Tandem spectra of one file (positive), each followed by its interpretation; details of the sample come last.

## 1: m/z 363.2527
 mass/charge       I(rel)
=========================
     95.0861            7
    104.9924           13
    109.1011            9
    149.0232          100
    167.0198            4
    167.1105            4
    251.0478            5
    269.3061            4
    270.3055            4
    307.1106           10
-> Tentatively Diheptyl phthalate, CCCCCCCOC(=O)c1ccccc1C(=O)OCCCCCCC or a related isomer (C22H34O4, [M+H]+). A better scan would help confirm this. (p = 0.50). tR 24.6 min.
Peak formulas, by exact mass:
- 149.0232 C8H5O3+
- 109.1011 C8H13+
- 95.0861 C7H11+

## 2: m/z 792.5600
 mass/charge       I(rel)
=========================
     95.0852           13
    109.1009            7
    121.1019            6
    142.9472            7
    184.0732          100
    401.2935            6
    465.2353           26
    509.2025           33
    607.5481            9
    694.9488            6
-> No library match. No confident formula. Low-mass fragments fit 121.1019 C9H13+, 109.1009 C8H13+, 95.0852 C7H11+. tR 27.5 min.

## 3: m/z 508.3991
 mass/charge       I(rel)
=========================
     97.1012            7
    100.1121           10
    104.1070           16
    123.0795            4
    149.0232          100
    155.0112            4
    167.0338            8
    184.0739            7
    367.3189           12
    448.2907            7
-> Ion formula probably C30H54NO5+. This spectrum alone may not be enough to confirm it. (p = 0.62). tR 24.3 min.
Peak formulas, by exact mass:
- 367.3189 C23H43O3+
- 167.0338 C8H7O4+
- 149.0232 C8H5O3+
- 97.1012 C7H13+

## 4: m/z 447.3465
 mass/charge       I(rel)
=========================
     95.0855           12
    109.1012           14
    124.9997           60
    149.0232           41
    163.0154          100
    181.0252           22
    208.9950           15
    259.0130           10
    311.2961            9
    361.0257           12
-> Ion formula probably C28H47O4+. A better scan would help confirm this. Much of the strong signal is not assigned to this ion. tR 22.6 min.

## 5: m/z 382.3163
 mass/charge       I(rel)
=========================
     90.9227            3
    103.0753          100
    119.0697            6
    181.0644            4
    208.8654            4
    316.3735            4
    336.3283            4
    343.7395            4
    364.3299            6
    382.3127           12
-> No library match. No confident formula. Low-mass fragments fit 119.0697 C5H11O3+, 103.0753 C5H11O2+. tR 21.2 min.

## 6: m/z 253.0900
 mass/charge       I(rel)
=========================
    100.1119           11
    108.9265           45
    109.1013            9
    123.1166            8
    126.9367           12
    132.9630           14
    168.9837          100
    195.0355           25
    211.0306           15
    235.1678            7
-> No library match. No confident formula. Low-mass fragments fit 123.1166 C9H15+, 109.1013 C8H13+. tR 22.1 min.

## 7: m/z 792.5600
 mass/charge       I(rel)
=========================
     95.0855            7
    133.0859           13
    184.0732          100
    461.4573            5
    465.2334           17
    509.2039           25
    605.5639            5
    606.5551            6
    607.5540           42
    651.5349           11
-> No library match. No confident formula. Low-mass fragments fit 133.0859 C6H13O3+, 95.0855 C7H11+. tR 24.8 min.

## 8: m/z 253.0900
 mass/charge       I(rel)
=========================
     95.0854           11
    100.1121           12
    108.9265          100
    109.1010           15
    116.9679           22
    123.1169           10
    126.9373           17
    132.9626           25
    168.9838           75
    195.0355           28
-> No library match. No confident formula. Low-mass fragments fit 123.1169 C9H15+, 109.1010 C8H13+, 95.0854 C7H11+. tR 25.6 min.

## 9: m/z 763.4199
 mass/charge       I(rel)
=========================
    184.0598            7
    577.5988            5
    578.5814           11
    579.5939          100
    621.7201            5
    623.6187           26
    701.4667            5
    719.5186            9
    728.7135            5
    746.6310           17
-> Ion formula probably C39H64NaO13+. A better scan would help confirm this. Much of the strong signal is not assigned to this ion. tR 26.6 min.

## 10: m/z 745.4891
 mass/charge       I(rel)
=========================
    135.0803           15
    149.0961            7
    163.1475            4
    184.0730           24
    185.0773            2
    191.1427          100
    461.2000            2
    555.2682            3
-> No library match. No confident formula. Low-mass fragments fit 149.0961 C10H13O+, 135.0803 C9H11O+. tR 27.7 min.

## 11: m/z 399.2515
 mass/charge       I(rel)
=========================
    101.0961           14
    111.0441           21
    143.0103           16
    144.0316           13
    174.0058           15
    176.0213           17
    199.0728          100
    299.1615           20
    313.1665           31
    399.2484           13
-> Tentatively Tri(butoxyethyl)phosphate, CCCCOCCOP(=O)(OCCOCCCC)OCCOCCCC (C18H39O7P, [M+H]+). Class: Organic phosphoric acids and derivatives. (p = 0.58). tR 24.5 min.
Peak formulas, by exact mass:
- 399.2484 C18H40O7P+ (precursor)
- 299.1615 C12H28O6P+
- 199.0728 C6H16O5P+
- 143.0103 C2H8O5P+
- 111.0441 C6H7O2+
- 101.0961 C6H13O+
Ranked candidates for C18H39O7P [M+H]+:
- Tri(butoxyethyl)phosphate, CCCCOCCOP(=O)(OCCOCCCC)OCCOCCCC, p=64%
- tris[1-(2-methylpropoxy)ethyl] phosphate, CC(C)COC(C)OP(=O)(OC(C)OCC(C)C)OC(C)OCC(C)C, p=9%
- not listed, p=27%

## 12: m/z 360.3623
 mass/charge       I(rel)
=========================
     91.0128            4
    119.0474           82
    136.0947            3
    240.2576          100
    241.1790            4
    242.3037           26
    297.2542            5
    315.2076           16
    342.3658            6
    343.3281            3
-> The ion is C25H46N+. A better scan would help confirm this. Much of the strong signal is not assigned to this ion. tR 21.1 min.

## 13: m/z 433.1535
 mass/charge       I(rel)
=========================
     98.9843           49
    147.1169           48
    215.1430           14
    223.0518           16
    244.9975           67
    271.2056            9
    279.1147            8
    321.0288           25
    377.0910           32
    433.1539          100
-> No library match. No confident formula. Neutral losses: C4H8 to 377.0910. Low-mass fragments fit 147.1169 C11H15+. tR 21.7 min.

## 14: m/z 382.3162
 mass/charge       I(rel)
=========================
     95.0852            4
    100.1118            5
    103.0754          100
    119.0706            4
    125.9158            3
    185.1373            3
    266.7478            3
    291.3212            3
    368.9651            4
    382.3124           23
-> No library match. No confident formula. Low-mass fragments fit 103.0754 C5H11O2+, 100.1118 C6H14N+. tR 24.6 min.

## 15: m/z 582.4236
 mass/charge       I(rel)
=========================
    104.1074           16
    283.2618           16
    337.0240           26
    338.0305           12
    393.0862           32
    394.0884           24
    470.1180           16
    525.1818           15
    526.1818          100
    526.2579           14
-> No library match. No confident formula. Low-mass fragments fit 104.1074 C5H14NO+. Commonly read as 104.1074 (choline), though other structures fit. tR 22.8 min.

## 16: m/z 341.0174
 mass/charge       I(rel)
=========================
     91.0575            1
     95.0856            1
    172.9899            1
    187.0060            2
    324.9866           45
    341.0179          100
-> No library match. Tentative formulas, best first: C14H14ClN2O2S2+, score 0.45; C10H13O11S+, score 0.14. tR 25.4 min.

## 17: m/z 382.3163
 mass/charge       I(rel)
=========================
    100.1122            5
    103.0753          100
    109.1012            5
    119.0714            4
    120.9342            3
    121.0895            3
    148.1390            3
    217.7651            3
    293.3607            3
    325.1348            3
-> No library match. No confident formula. Low-mass fragments fit 103.0753 C5H11O2+. tR 23.4 min.

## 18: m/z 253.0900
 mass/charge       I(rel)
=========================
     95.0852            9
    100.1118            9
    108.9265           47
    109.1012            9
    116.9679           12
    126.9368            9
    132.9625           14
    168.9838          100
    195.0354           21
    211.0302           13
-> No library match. No confident formula. Low-mass fragments fit 109.1012 C8H13+, 95.0852 C7H11+. tR 23.2 min.

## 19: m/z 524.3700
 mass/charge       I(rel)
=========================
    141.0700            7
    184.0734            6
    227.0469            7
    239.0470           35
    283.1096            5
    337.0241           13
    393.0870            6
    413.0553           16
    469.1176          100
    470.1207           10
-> The ion is C26H55NO7P+. Much of the strong signal is not assigned to this ion. tR 21.6 min.

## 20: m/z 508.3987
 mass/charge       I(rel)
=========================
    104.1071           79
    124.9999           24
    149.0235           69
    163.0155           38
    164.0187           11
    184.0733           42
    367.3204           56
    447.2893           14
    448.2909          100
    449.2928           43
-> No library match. No confident formula. Low-mass fragments fit 104.1071 C5H14NO+. Commonly read as 104.1071 (choline), though other structures fit. tR 23.3 min.

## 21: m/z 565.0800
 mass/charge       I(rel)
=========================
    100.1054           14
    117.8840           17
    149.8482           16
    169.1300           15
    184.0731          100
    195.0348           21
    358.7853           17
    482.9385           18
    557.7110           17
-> Ion formula probably C16H27N2O16P2+. A better scan would help confirm this. tR 26.2 min.

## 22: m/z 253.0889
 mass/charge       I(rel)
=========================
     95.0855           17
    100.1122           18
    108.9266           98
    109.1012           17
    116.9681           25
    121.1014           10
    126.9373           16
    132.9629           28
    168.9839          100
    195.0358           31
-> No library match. No confident formula. Low-mass fragments fit 121.1014 C9H13+, 109.1012 C8H13+, 95.0855 C7H11+. tR 26.7 min.

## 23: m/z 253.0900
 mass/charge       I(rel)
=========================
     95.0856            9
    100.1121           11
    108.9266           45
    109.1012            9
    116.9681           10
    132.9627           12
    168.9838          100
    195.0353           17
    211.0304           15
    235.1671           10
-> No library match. No confident formula. Low-mass fragments fit 109.1012 C8H13+, 95.0856 C7H11+. tR 24.4 min.

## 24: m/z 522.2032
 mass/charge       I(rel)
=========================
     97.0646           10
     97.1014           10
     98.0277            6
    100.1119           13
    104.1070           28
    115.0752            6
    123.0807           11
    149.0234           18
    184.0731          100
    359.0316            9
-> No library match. No confident formula. Low-mass fragments fit 123.0807 C8H11O+, 115.0752 C6H11O2+, 104.1070 C5H14NO+, 100.1119 C6H14N+, 97.1014 C7H13+, 97.0646 C6H9O+. Commonly read as 104.1070 (choline), though other structures fit. tR 26.1 min.

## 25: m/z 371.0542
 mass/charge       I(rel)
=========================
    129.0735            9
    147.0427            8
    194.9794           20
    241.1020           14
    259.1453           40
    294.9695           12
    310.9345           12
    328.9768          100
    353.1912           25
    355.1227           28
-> Reads as metal adduct ion. A better scan would help confirm this. (p = 0.76). tR 26.5 min.

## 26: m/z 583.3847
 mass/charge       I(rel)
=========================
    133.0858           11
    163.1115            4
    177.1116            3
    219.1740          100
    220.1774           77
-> Ion formula probably C33H51N4O5+. This ion alone may not settle the call. (p = 0.63). tR 21.1 min.
Peak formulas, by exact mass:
- 219.1740 C15H23O+

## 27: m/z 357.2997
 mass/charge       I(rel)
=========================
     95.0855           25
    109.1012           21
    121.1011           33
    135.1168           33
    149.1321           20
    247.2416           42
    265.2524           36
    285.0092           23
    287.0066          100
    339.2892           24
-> The ion is C21H41O4+. Class: Glycerolipids. (p = 1.00). tR 23.7 min.
Peak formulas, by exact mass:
- 339.2892 C21H39O3+ loss of H2O
- 265.2524 C18H33O+ loss of C3H8O3
- 247.2416 C18H31+
- 149.1321 C11H17+
- 135.1168 C10H15+
- 121.1011 C9H13+
- 109.1012 C8H13+
- 95.0855 C7H11+

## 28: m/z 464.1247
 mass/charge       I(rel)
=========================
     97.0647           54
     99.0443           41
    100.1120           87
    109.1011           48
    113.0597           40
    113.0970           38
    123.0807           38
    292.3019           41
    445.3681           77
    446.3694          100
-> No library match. No confident formula. Low-mass fragments fit 123.0807 C8H11O+, 113.0597 C6H9O2+, 109.1011 C8H13+, 100.1120 C6H14N+, 99.0443 C5H7O2+, 97.0647 C6H9O+. tR 27.1 min.

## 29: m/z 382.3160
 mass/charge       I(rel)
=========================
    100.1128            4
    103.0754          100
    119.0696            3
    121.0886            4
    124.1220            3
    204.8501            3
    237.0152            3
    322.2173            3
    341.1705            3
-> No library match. No confident formula. Low-mass fragments fit 103.0754 C5H11O2+. tR 25.7 min.

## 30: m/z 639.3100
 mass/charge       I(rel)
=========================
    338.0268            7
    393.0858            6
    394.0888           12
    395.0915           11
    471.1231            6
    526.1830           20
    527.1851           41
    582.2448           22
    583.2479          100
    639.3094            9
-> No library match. No confident formula. Neutral losses: C4H8 to 583.2479. tR 21.4 min.

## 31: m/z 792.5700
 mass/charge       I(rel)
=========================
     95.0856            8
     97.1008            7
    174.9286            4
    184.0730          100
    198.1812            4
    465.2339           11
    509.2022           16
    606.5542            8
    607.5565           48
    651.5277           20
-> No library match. No confident formula. Low-mass fragments fit 97.1008 C7H13+, 95.0856 C7H11+. tR 25.9 min.

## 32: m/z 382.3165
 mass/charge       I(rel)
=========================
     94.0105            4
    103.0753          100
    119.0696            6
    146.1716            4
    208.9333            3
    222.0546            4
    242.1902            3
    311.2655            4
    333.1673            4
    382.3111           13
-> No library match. No confident formula. Low-mass fragments fit 119.0696 C5H11O3+, 103.0753 C5H11O2+. tR 22.4 min.

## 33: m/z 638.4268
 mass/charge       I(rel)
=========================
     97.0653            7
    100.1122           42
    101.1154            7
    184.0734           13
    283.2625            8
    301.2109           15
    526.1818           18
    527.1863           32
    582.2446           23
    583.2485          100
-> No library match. No confident formula. Low-mass fragments fit 100.1122 C6H14N+, 97.0653 C6H9O+. tR 24.0 min.

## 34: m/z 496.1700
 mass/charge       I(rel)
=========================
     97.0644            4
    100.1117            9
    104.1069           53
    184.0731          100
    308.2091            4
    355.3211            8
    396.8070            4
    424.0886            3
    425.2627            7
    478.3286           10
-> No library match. Tentative formulas, best first: C25H26N3O8+, score 0.09. Low-mass fragments fit 104.1069 C5H14NO+, 100.1117 C6H14N+. Commonly read as 104.1069 (choline), though other structures fit. tR 25.4 min.

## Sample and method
Source: Mus musculus
Mass spectrometer: LTQ Orbitrap Velos
Sample metadata: material: lung; time: 2 days; method: lipidomics LC-MS/MS positive mode, LTQ Orbitrap Velos
Dataset: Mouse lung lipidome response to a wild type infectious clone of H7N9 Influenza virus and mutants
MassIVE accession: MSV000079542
